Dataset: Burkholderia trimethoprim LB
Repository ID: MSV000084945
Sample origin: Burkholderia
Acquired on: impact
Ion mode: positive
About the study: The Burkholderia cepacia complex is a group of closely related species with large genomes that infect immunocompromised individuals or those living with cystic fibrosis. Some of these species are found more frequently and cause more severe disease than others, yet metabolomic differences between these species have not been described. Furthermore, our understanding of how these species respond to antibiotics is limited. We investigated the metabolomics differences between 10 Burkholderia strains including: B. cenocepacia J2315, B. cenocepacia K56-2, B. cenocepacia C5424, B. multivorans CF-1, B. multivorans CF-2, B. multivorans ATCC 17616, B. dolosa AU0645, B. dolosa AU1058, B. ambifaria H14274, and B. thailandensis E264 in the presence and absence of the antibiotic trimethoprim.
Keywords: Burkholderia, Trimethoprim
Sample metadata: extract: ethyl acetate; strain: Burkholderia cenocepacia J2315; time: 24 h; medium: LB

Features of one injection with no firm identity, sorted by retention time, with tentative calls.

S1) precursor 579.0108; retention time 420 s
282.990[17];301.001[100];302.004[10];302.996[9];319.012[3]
Formula candidates: C19H15O21+ 0.14.

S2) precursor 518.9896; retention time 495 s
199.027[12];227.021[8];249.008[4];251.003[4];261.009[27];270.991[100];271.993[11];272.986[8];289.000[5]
Formula candidates: C15H12NaO19+ 0.14.

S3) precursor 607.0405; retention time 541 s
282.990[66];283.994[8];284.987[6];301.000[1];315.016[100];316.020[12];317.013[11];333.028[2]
Formula candidates: C21H19O21+ 0.14.

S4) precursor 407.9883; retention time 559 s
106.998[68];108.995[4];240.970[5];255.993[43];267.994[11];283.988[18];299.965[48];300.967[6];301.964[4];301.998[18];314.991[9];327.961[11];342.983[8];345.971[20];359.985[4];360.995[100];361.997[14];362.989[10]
Formula candidates: C12H10NO13S+ 0.08.

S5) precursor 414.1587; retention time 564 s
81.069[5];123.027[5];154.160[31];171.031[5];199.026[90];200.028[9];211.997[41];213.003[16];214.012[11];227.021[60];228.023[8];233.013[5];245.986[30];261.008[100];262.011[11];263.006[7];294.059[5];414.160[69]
Formula candidates: C19H28NO7S+ 0.13. Fragments with one fitting formula: 154.160 C10H20N+.

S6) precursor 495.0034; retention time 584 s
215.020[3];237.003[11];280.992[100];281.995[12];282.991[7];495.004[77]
Formula candidates: C17H12NaO16+ 0.09.

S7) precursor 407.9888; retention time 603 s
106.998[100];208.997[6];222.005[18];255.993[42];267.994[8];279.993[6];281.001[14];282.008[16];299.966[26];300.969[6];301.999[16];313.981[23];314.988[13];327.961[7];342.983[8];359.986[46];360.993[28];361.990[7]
Formula candidates: C12H10NO13S+ 0.09. Losses from the precursor: CH4S to 359.986.

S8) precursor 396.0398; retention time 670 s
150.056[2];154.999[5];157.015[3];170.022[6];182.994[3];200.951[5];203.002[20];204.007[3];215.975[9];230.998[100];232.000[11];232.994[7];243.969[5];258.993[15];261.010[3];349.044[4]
Formula candidates: C16H14NO9S+ 0.66. Assuming C16H14NO9S+: peaks explained: 258.993 C9H7O7S+, 230.998 C8H7O6S+, 203.002 C7H7O5S+.
